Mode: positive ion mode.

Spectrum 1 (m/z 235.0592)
235.0593, 92 "C12H11O5+ (precursor)"
217.0486, 26 "C12H9O4+"
193.0490, 16 "C10H9O4+"
191.0681, 26 "C11H11O3+"
190.0616, 56 "C11H10O3+•"
179.0691, 10 "C10H11O3+"
163.0743, 5 "C10H11O2+"
162.0657, 6
161.0583, 16 "C10H9O2+"
151.0378, 77 "C8H7O3+"
150.0898, 100
137.0580, 38 "C8H9O2+"
135.0671, 10
133.0634, 13 "C9H9O+"
123.0798, 5
121.0631, 18 "C8H9O+"
118.0636, 24
109.0624, 7
Ion C12H11O5+, likely [M+H]+ of C12H10O5; structure open. (p = 1.00). Retention time: 2.8 min.
Structure candidates for C12H10O5 [M+H]+, most likely first: COc1ccc2c(CC(=O)O)cc(=O)oc2c1 (0.21); other (0.79)

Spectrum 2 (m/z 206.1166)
165.1087, 4
164.1056, 60 "C10H14NO+"
155.0582, 4
148.0825, 6
147.0792, 85 "C10H11O+"
146.0955, 25 "C10H12N+"
131.0706, 7
130.0704, 10
129.0684, 100 "C10H9+"
128.0614, 18 "C10H8+•"
120.0799, 12 "C8H10N+"
119.0843, 13 "C9H11+"
117.0667, 3
105.0687, 6 "C8H9+"
103.0527, 8 "C8H7+"
92.0563, 6
91.0533, 74 "C7H7+"
73.0509, 3
[M+H]+ of C12H15NO2; best candidate, uncertain: N-(3-oxo-1-phenylbutan-2-yl)acetamide, CC(=O)NC(Cc1ccccc1)C(C)=O. (p = 0.61). Retention time: 3.0 min.
Structure candidates for C12H15NO2 [M+H]+, most likely first: N-(3-oxo-1-phenylbutan-2-yl)acetamide, CC(=O)NC(Cc1ccccc1)C(C)=O (0.61); other (0.39)

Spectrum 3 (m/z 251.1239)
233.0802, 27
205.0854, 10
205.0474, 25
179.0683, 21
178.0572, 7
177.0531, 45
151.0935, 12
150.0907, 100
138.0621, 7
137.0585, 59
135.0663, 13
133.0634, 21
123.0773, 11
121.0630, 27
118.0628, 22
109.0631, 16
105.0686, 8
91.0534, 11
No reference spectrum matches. Formula: undetermined. Retention time: 3.1 min.

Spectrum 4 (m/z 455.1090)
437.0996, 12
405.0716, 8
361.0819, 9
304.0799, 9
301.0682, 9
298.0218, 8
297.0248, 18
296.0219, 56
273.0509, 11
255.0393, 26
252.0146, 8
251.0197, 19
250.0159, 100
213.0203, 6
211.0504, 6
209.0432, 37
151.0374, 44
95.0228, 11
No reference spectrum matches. Formula candidates: C19H23N2O9S+, score 0.15. Low-mass fragments fit 95.0228 C4H3N2O+. Retention time: 3.2 min.

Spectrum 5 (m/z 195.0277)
195.0276, 100 "C9H7O5+ (precursor)"
170.0186, 8 "C7H6O5+•"
167.0327, 33 "C8H7O4+"
165.0168, 5 "C8H5O4+"
152.0092, 58 "C7H4O4+•"
151.0384, 9 "C8H7O3+"
137.0206, 6
136.0139, 45 "C7H4O3+•"
135.0054, 9
126.0306, 4
125.0187, 3
124.0140, 59 "C6H4O3+•"
111.0422, 6 "C6H7O2+"
108.0193, 26 "C6H4O2+•"
96.0191, 10 "C5H4O2+•"
91.0174, 5
81.0322, 3 "C5H5O+"
68.9963, 4 "C3HO2+"
Ion C9H7O5+, likely [M+H]+ of C9H6O5; structure open. (p = 0.78). Retention time: 3.3 min.
Structure candidates, most likely first: 5-hydroxy-6-methoxy-2-benzofuran-1,3-dione, COc1cc2c(cc1O)C(=O)OC2=O as [M+H]+ (0.23); 2,4-dihydroxy-6-methoxycarbonylbenzoic acid, COC(=O)c1cc(O)cc(O)c1C(=O)O as [M+H-H2O]+ (0.04); other (0.73)

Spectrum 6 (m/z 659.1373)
625.0919, 3
581.1038, 2
537.1146, 1
393.0483, 4
375.0379, 4
361.0484, 2
359.0690, 2
357.0273, 2
343.0677, 3
342.0663, 18
341.0627, 100
301.0696, 2
217.0096, 12 "C9H6NaO5+"
196.0309, 3
195.0278, 17 "C9H7O5+"
173.0192, 7 "C8H6NaO3+"
151.0375, 3
125.0580, 2
Tentative composition C32H28NaO14+. (p = 0.61). Retention time: 3.3 min.

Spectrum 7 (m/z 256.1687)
231.0625, 3
218.0485, 2
217.0490, 39
203.0686, 3
185.0588, 2
175.0760, 3
171.0435, 3
168.0878, 16
167.0843, 100 "C13H11+"
166.0741, 15
165.0687, 26
161.0589, 6
153.0643, 3
152.0615, 24 "C12H8+•"
143.0464, 2
137.0937, 3
123.0790, 2
111.0438, 2
Tentative composition C17H22NO+. (p = 0.88). Retention time: 3.4 min.

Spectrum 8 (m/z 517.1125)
261.0649, 2
260.0627, 17
259.0594, 100 "C14H11O5+"
218.0515, 3
217.0484, 27 "C12H9O4+"
Tentative composition C28H21O10+. (p = 0.59). Retention time: 3.4 min.

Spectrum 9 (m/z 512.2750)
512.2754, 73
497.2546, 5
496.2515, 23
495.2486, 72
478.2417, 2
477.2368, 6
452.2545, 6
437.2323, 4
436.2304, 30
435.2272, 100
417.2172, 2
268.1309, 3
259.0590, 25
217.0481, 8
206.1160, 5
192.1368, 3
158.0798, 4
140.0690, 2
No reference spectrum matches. Formula candidates: C28H38N3O6+, score 0.72. Assuming C28H38N3O6+: fragment formulas: 495.2486 C28H35N2O6+, 477.2368 C28H33N2O5+, 435.2272 C26H31N2O4+, 259.0590 C14H11O5+, 217.0481 C12H9O4+, 206.1160 C12H16NO2+. Retention time: 3.4 min.

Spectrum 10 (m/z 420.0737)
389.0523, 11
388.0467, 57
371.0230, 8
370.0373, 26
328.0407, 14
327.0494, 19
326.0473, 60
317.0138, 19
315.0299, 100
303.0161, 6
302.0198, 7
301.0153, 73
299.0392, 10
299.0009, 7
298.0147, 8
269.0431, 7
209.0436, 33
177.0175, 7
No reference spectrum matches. Formula candidates: C19H18NO8S+, score 0.56. Assuming C19H18NO8S+: fragments: 388.0467 C18H14NO7S+, 370.0373 C18H12NO6S+, 328.0407 C16H10NO7+, 326.0473 C17H12NO4S+, 315.0299 C16H11O5S+, 303.0161 C11H11O8S+, 301.0153 C15H9O5S+, 298.0147 C15H8NO4S+, 269.0431 C15H9O5+, 209.0436 C10H9O5+, 177.0175 C9H5O4+. Losses from the precursor: CH4O to 388.0467. Retention time: 3.5 min.

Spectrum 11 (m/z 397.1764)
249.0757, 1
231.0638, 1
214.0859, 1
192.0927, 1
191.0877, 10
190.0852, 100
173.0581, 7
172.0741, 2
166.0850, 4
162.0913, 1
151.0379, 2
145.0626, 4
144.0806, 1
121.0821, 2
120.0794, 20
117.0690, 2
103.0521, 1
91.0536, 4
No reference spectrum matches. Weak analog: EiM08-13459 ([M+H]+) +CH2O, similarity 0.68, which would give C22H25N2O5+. Formula: undetermined. Low-mass fragments fit 120.0794 C8H10N+. Possible markers: 120.0794 (phenylalanine immonium). Retention time: 3.6 min.

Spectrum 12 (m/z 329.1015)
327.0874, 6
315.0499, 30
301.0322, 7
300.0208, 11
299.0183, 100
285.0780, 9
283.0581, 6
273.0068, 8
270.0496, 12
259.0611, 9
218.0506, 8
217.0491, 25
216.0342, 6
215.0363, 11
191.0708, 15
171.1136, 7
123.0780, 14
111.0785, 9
Tentative composition C18H17O6+. A better scan would help confirm this. Some main peaks are unassigned, so the spectrum may be mixed. Retention time: 3.7 min.

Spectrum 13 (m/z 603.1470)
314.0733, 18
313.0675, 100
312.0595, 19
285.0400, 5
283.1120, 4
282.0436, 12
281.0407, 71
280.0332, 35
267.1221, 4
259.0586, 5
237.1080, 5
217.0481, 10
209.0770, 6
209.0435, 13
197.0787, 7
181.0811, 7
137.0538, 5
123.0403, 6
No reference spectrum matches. Formula candidates: C30H28NaO12+, score 0.10. Retention time: 3.7 min.

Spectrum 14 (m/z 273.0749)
258.0515, 34 "C14H10O5+•"
257.0405, 6
241.0492, 7 "C14H9O4+"
232.0703, 12
231.0643, 100 "C13H11O4+"
230.0533, 8
229.0456, 13
216.0410, 68 "C12H8O4+•"
201.0510, 9
200.0438, 8
189.0567, 13
185.0585, 17 "C12H9O2+"
173.0590, 9 "C11H9O2+"
172.0491, 21
145.0585, 7
144.0553, 24 "C10H8O+•"
123.0786, 9
111.0782, 6
Ion C15H13O5+, likely [M+H]+ of C15H12O5; structure open. (p = 0.88). Retention time: 3.7 min.

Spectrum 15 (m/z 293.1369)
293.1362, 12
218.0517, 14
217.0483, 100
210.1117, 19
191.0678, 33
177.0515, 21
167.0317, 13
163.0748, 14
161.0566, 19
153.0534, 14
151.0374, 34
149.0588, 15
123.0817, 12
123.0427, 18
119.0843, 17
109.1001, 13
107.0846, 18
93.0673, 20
Tentative composition C16H21O5+. Retention time: 3.8 min.

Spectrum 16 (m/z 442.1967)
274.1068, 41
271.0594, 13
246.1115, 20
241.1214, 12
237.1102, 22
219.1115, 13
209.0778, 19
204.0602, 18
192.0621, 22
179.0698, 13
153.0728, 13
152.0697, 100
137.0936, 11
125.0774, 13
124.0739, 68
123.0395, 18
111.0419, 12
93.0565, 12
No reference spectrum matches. Formula candidates: C23H28N3O6+, score 0.55. If right, neutral C23H27N3O6, [M+H]+. Assuming C23H28N3O6+: peaks explained: 274.1068 C15H16NO4+, 271.0594 C15H11O5+, 246.1115 C14H16NO3+, 241.1214 C16H17O2+, 237.1102 C13H17O4+, 219.1115 C12H15N2O2+, 204.0602 C6H10N3O5+, 179.0698 C10H11O3+, 152.0697 C8H10NO2+, 124.0739 C7H10NO+. Retention time: 3.9 min.

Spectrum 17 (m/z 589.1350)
589.1372, 15
558.1146, 9
557.1082, 21
515.0986, 21
497.0835, 15 "C28H17O9+"
476.0683, 10
475.0679, 26
465.0860, 10
451.0631, 20 "C23H15O10+"
434.0572, 17
433.0526, 100 "C23H13O9+"
423.0750, 9
405.0605, 9
391.0458, 34
365.0647, 19 "C20H13O7+"
181.0812, 11
151.0382, 27 "C8H7O3+"
123.0400, 16
Tentative composition C31H25O12+. A better scan would help confirm this. (p = 0.51). Retention time: 3.9 min.

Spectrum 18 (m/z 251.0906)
251.0905, 9 "C13H15O5+ (precursor)"
233.0801, 100 "C13H13O4+"
218.0534, 6
215.0735, 13
205.0825, 25
203.0306, 8
193.0826, 9
191.0717, 18
177.0170, 7 "C9H5O4+"
175.0392, 6
147.1135, 8
147.0787, 10 "C10H11O+"
137.0945, 6 "C9H13O+"
133.1009, 6 "C10H13+"
123.0791, 9 "C8H11O+"
121.0996, 6 "C9H13+"
119.0838, 8 "C9H11+"
107.0113, 6
Tentative composition C13H15O5+. Another ion of the same compound would help confirm this. (p = 0.90). Retention time: 3.9 min.

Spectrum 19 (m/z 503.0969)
503.0965, 100 "C27H19O10+ (precursor)"
485.0871, 5
475.1004, 4 "C26H19O9+"
463.0919, 3
462.0901, 19
461.0860, 63 "C25H17O9+"
457.0893, 3 "C26H17O8+"
444.0802, 6
443.0745, 23 "C25H15O8+"
434.0926, 3
433.0916, 8 "C24H17O8+"
425.0650, 4 "C25H13O7+"
416.0864, 3
415.0812, 13
391.0807, 4 "C22H15O7+"
387.0852, 5 "C23H15O6+"
373.0692, 3 "C22H13O6+"
216.0401, 2
Tentative composition C27H19O10+. (p = 0.59). Retention time: 3.9 min.
Structure candidates, most likely first: Cc1cc(=O)c2c(O)c3c(O)cc(O)c(-c4c(O)cc(O)c5c(O)c6c(cc45)OCCC6=O)c3cc2o1 as [M+H]+ (in silico) (0.11); 2',7'-bis-(2-carboxyethyl)-6-carboxyfluorescein, O=C(O)CCc1cc2c(-c3cc(C(=O)O)ccc3C(=O)O)c3cc(CCC(=O)O)c(=O)cc-3oc2cc1O as [M+H-H2O]+ (0.04); other (0.85)

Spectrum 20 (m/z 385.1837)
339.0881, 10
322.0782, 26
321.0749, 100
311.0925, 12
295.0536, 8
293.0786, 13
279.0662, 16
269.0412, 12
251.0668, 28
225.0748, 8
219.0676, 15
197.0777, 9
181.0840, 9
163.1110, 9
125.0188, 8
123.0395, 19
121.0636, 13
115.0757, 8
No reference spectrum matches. Formula: undetermined. Low-mass fragments fit 163.1110 C11H15O+. Retention time: 3.9 min.

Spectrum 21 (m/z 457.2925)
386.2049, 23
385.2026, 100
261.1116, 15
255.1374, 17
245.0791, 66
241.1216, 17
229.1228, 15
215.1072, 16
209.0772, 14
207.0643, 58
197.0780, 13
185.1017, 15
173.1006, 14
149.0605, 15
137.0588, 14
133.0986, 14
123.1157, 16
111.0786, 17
Tentative composition C28H41O5+. A better scan would help confirm this. Retention time: 3.9 min.

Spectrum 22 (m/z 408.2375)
231.1380, 80
213.1280, 13
195.1175, 27
189.0893, 15 "C12H13O2+"
187.1471, 11 "C14H19+"
185.1281, 10
175.0759, 15
163.0736, 16 "C10H11O2+"
161.0584, 36 "C10H9O2+"
157.0982, 10
149.0576, 22 "C9H9O2+"
147.0449, 9
145.1007, 35 "C11H13+"
133.0268, 100 "C8H5O2+"
132.0843, 12
131.0841, 98 "C10H11+"
114.0896, 21 "C6H12NO+"
105.0694, 17 "C8H9+"
Tentatively Berkedrimane B, CC(=O)NC(C(=O)OC1CCC(C)(C)C2CC=C3C(=O)OCC3(O)C12C)C(C)C or a related isomer (C22H33NO6, [M+H]+). Likely class: Naphthofurans. (p = 0.65). Retention time: 4.1 min.
Structure candidates for C22H33NO6 [M+H]+, most likely first: Berkedrimane B, CC(=O)NC(C(=O)OC1CCC(C)(C)C2CC=C3C(=O)OCC3(O)C12C)C(C)C (0.45); Minioluteumide D, CC(=O)NC(C(=O)OC1CCC(C)(C)C2CC(O)C3=C(COC3=O)C12C)C(C)C (0.10); Minioluteumide E, CC(=O)NC(C(=O)OC1CC2C(C)(C)CCC(O)C2(C)C2=C1C(=O)OC2)C(C)C (0.06); other (0.39)

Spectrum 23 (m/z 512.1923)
470.1807, 12 "C26H24N5O4+"
452.1726, 19
434.1587, 8 "C26H20N5O2+"
369.1321, 16 "C22H17N4O2+"
267.1196, 16 "C14H19O5+"
255.0952, 16
254.0907, 42 "C14H12N3O2+"
245.1537, 10
243.0963, 17
242.0922, 100
237.1064, 10
231.1382, 19
214.0942, 8
212.0862, 10
211.0852, 88 "C13H11N2O+"
209.0744, 8
123.0785, 8
123.0385, 11
Ion C28H26N5O5+, likely [M+H]+ of C28H25N5O5; structure open. Likely class: Diazanaphthalenes. (p = 0.75). Retention time: 4.1 min.
Structure candidates, most likely first: CC(=O)OC1(CC2C(=O)N(C)C(C)(O)c3nc4ccccc4c(=O)n32)c2ccccc2N2C(=O)C3(CC3)NC21 as [M+H-H2O]+ (in silico) (0.07); Fumiquinazoline P, C=C1c2nc3ccccc3c(=O)n2C(CC2(O)c3ccccc3N3C(=O)C4(CC4)N(C(C)=O)C32)C(=O)N1C as [M+H]+ (0.05); Fumiquinazoline N, CC(=O)N1C2N(C(=O)C13CC3)c1ccccc1C2(O)CC1C(=O)N(C)C(C)(O)c2nc3ccccc3c(=O)n21 as [M+H-H2O]+ (0.04); other (0.84)

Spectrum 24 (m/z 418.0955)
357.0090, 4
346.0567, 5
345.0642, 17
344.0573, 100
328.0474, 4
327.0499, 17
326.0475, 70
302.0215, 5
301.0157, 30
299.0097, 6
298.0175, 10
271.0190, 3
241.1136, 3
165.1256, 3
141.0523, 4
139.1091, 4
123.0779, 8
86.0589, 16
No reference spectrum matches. Formula candidates: C14H21NNaO12+, score 0.09. Low-mass fragments fit 86.0589 C4H8NO+. Retention time: 4.2 min.

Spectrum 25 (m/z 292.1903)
292.1924, 10
244.1323, 11 "C15H18NO2+"
220.0956, 11 "C12H14NO3+"
208.1332, 14
204.1001, 27 "C12H14NO2+"
203.1432, 13
180.1391, 9
175.1094, 11 "C12H15O+"
166.0857, 19 "C9H12NO2+"
157.0995, 10 "C12H13+"
154.0863, 11
147.0797, 43 "C10H11O+"
145.0995, 11 "C11H13+"
123.0795, 16 "C8H11O+"
120.0839, 10
119.0840, 100 "C9H11+"
105.0676, 11
91.0525, 10 "C7H7+"
Ion C17H26NO3+, likely [M+H]+ of C17H25NO3; structure open. (p = 0.70). Retention time: 4.2 min.

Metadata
Sample origin: Pseudonectria foliicola
Instrument: impact HD
Preparation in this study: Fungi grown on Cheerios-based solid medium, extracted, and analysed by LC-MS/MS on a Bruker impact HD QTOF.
Material: fungal culture extract
Medium: Cheerios-based medium
Project: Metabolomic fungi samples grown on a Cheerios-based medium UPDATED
